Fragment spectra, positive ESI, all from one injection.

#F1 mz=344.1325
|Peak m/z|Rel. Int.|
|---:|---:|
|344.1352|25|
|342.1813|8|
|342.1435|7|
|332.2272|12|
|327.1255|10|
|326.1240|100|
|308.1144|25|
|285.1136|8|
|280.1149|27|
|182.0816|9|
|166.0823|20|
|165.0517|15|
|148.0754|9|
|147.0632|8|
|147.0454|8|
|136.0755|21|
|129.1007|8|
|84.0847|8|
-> Ion C15H22NO8+, likely [M+H]+ of C15H21NO8; structure open. Class: Carboxylic acids and derivatives. A better scan would help confirm this. (p = 0.93). Retention 0.7 min.
Fragment ions: 136.0755 C8H10NO+; 148.0754 C9H10NO+; 182.0816 C9H12NO3+; 308.1144 C15H18NO6+ loss of 2 H2O; 326.1240 C15H20NO7+ loss of H2O; 344.1352 C15H22NO8+ precursor
Possible structures for C15H21NO8 [M+H]+ (probability): N-(1-deoxy-fructopyranos-1-yl)-tyrosine betaine, O=C(O)C(Cc1ccc(O)cc1)NCC1(O)OCC(O)C(O)C1O 23%; N-Fructosyl tyrosine, O=C(O)C(Cc1ccc(O)cc1)NCC1(O)OC(CO)C(O)C1O 15%; none of these 62%

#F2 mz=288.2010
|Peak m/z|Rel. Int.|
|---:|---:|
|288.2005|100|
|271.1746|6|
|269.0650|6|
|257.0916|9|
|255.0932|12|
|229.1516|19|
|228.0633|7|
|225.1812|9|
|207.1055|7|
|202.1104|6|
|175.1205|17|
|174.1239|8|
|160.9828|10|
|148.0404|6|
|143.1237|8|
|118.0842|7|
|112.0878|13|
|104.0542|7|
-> Mass differences fit NH3 to 271.1746. Retention 0.8 min.

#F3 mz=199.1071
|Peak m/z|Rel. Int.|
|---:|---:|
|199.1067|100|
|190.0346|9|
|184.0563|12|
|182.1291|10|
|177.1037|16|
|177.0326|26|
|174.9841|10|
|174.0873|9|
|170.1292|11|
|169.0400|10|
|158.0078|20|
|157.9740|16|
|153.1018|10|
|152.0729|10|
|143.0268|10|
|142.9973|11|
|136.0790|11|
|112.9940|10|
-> Ion formula probably C9H15N2O3+. Much of the strong signal is not assigned to this ion. Retention 0.8 min.

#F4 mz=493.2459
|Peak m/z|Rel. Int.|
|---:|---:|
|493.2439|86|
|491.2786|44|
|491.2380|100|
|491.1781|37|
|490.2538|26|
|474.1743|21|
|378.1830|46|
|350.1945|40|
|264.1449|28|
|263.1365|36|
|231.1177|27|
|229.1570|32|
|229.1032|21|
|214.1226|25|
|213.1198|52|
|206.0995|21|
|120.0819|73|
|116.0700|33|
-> By mass alone: 120.0819 C8H10N+, 116.0700 C5H10NO2+. Possible markers: 120.0819 (phenylalanine immonium). Retention 3.1 min.

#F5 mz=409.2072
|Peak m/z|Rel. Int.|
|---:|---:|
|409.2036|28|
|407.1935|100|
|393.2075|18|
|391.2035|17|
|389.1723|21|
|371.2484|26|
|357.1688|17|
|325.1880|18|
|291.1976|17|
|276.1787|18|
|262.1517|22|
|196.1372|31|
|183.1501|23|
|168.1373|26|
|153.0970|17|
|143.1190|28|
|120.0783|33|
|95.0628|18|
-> By mass alone: 143.1190 C7H15N2O+. Retention 3.3 min.

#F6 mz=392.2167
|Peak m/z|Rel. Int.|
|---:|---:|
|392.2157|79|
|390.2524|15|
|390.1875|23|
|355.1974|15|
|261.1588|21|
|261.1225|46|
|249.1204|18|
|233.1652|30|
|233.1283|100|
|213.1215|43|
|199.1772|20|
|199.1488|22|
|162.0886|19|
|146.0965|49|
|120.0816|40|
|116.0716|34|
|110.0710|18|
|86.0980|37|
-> Tentative formulas, best first: C20H30N3O5+, score 0.08. By mass alone: 146.0965 C10H12N+, 120.0816 C8H10N+, 116.0716 C5H10NO2+. Possible markers: 120.0816 (phenylalanine immonium). Retention 3.4 min.

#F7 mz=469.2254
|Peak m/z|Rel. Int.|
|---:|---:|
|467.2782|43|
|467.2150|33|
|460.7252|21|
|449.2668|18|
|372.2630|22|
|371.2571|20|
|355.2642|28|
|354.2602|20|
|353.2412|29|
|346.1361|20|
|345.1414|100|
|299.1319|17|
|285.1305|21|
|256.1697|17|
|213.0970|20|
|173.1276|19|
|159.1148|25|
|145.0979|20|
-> No annotation. Retention 4.3 min.

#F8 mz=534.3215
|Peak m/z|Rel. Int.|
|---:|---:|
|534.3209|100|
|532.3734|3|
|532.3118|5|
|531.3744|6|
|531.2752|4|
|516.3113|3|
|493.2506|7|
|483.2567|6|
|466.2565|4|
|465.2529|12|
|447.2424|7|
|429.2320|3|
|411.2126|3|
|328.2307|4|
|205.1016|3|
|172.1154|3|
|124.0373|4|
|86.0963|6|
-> Mass differences fit H2O to 516.3113. By mass alone: 86.0963 C5H12N+. Possible markers: 86.0963 (leucine or isoleucine immonium). Retention 5.1 min.

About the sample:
Sample origin: Mus musculus
Acquired on: maXis
This injection: time: 5 months; strain: FVB; antibiotics: none; treatment: high-fat diet; method: reverse phase C18, ESI positive, maXis Impact HD; extract: ethanol-water (9:1); material: feces; health: NASH driven HCC, TGFbrko
Dataset: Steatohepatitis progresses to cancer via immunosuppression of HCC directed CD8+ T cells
